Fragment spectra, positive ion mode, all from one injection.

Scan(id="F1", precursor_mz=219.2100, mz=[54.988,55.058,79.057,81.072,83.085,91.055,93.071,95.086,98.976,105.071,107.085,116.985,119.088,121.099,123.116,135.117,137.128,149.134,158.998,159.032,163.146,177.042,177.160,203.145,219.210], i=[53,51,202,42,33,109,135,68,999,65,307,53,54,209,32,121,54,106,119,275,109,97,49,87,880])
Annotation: Precursor loses C4H8 to 163.146. Ion formula probably C16H27+. The call may need more than this one scan. Much of the strong signal is not assigned to this ion. RT = 658 s

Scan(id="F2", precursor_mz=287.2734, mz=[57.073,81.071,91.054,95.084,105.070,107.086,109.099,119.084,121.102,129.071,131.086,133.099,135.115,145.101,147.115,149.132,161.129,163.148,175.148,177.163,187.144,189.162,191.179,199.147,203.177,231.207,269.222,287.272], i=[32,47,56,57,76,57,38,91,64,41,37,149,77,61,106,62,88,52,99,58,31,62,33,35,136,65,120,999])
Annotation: Ion formula probably C21H35+. Confidence 0.90. RT = 632 s

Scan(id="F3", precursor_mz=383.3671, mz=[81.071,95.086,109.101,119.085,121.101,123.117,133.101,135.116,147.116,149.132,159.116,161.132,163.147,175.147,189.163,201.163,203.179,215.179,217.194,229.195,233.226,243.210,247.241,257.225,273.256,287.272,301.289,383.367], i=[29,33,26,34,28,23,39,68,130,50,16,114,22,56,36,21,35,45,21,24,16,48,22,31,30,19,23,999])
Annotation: Ion formula C28H47+; adduct and structure open. Class: Steroids and steroid derivatives. Confidence 1.00. RT = 647 s.
Chance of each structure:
  Campesterol, CC(C)C(C)CCC(C)C1CCC2C3CC=C4CC(O)CCC4(C)C3CCC12C as [M+H-H2O]+ (30%)
  6alpha-hydroxycampestanol, CC(C)C(C)CCC(C)C1CCC2C3CC(O)C4CC(O)CCC4(C)C3CCC12C as [M+H-2H2O]+ (4%)
  other (66%)

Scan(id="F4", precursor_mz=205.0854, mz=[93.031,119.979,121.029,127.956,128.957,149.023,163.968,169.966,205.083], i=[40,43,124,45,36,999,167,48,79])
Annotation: Precursor loses C4H8 to 149.023. Likely Monobutyl phthalate, CCCCOC(=O)c1ccccc1C(=O)O or a close isomer (C12H14O4, [M+H-H2O]+). Class: Benzene and substituted derivatives. Confidence 0.83. RT = 675 s.
Chance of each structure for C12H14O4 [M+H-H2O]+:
  Monobutyl phthalate, CCCCOC(=O)c1ccccc1C(=O)O (39%)
  other (61%)

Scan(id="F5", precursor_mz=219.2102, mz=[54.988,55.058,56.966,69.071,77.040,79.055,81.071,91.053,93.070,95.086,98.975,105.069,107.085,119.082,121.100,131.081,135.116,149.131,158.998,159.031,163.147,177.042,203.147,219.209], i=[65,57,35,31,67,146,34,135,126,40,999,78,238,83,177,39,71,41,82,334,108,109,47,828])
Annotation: Precursor loses C4H8 to 163.147. Ion formula probably C16H27+. RT = 632 s

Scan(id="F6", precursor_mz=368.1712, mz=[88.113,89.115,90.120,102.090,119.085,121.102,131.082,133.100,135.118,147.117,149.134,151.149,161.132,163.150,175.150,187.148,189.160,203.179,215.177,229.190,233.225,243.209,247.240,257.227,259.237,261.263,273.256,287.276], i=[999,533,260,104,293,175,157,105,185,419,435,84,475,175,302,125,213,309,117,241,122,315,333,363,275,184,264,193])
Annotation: Small ions: 161.132 C12H17+, 147.117 C11H15+, 88.113 C5H14N+. No formula scored well. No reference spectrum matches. RT = 658 s

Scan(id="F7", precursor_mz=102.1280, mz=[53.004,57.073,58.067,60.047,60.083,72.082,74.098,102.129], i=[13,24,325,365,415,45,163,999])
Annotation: Precursor loses C2H4 to 74.098. Ion formula probably C6H16N+. RT = 688 s

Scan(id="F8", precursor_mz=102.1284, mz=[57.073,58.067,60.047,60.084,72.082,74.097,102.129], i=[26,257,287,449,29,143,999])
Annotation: Precursor loses C2H4 to 74.097. Ion formula probably C6H16N+. RT = 586 s

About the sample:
Organism: Homo sapiens
Preparation in this study: Serum lipid extraction.
Sample: method: LC-QTOF positive mode; material: serum; clinical group: secondary progressive multiple sclerosis
Dataset: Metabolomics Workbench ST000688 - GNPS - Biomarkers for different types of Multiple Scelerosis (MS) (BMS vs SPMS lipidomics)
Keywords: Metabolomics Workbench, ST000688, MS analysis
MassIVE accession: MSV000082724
